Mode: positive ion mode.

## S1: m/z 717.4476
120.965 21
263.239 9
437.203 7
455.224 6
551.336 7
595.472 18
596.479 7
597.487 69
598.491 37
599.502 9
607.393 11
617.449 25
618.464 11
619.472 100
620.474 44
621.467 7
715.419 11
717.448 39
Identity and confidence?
Ion formula C39H67NaO8P+; adduct and structure open. It comes off at 11.7 min.

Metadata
Source given for the study: food metagenome
MS platform: maXis
Material: red cabbage
Method: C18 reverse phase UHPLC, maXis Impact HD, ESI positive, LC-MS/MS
Extract: ethanol-water (19:1)
Food source: plant
Dataset: GFOP - Food - Italy - Italy plate1
Tags: food, Italy
